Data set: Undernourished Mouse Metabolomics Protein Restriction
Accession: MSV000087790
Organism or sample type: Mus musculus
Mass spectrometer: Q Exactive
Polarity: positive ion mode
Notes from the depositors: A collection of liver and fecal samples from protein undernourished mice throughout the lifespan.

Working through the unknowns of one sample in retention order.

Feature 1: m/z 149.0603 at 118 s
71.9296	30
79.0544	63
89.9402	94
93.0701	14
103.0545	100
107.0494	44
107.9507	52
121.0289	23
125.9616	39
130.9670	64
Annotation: Likely formula C9H8O2 ([M+H]+, ion C9H9O2+).

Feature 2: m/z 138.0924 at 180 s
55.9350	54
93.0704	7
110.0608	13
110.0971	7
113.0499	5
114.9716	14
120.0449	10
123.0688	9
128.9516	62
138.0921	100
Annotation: Likely formula C8H11NO ([M+H]+, ion C8H12NO+). Some main peaks are unassigned, so the spectrum may be mixed.

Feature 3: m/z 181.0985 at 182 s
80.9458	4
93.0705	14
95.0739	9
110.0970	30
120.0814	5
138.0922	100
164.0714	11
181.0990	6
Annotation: Neutral losses: NH3 to 164.0714, HNCO to 138.0922. Low-mass fragments fit 120.0814 C8H10N+, 110.0970 C7H12N+, 93.0705 C7H9+. No formula scored well. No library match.

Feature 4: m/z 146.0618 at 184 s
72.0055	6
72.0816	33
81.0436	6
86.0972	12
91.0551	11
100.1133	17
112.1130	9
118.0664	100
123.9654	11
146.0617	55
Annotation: Neutral losses: CO to 118.0664. Low-mass fragments fit 72.0816 C4H10N+. No formula scored well. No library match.

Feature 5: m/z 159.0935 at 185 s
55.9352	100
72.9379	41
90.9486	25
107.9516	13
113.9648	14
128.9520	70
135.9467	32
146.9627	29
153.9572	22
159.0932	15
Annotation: Reads as inorganic or metal-containing ion. Estimated probability 0.80.

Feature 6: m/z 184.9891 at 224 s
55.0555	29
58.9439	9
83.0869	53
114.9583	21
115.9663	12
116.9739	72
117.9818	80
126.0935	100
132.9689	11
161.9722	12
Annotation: Reads as inorganic or metal-containing ion. Estimated probability 0.80.

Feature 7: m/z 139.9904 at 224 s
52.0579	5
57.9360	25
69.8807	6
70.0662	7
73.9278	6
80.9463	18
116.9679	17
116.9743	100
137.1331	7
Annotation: Reads as inorganic or metal-containing ion. Estimated probability 0.80.

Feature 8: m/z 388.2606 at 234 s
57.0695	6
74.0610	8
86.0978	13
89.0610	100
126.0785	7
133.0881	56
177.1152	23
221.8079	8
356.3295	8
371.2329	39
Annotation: Neutral losses: NH3 to 371.2329. Low-mass fragments fit 57.0695 C4H9+. No formula scored well. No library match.

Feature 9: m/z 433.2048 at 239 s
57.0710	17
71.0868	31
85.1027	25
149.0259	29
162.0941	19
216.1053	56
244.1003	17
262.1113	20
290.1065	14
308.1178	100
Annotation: No formula scored well. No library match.

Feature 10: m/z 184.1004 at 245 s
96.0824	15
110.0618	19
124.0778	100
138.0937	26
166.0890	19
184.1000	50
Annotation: Neutral losses: H2O to 166.0890, CH2O2 to 138.0937. No formula scored well. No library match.

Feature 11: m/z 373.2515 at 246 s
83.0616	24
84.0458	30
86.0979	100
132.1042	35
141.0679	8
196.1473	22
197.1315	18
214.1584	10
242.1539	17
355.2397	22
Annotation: Tentative composition C22H33N2O3+.

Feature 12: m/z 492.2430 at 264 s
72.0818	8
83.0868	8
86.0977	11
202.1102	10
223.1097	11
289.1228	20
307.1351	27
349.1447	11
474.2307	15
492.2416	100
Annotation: Likely formula C21H35N5O7 ([M+Na]+, ion C21H35N5NaO7+). Another ion of the same compound would help confirm this. Estimated probability 0.87.
Peaks: m/z 202.1102 C12H14N2O+•; m/z 223.1097 C14H16NaO+; m/z 474.2307 C21H33N5NaO6+ (H2O lost); m/z 492.2416 precursor

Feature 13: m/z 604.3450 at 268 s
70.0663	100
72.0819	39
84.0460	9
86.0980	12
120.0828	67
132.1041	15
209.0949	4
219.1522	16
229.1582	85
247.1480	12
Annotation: Tentative composition C29H46N7O7+. The call may need more than this one scan.

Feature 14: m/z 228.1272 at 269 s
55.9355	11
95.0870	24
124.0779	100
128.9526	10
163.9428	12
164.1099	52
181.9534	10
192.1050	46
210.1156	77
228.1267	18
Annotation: Neutral losses: H2O to 210.1156, 2 H2O to 192.1050, CH2O2 + H2O to 164.1099. No formula scored well. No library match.

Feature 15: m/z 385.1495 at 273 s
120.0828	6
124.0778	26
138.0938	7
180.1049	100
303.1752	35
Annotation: Tentative formulas, best first: C20H22FN4OS+ (score 0.93, explains 54%). Top candidate: [M+H]+ of C20H21FN4OS. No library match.
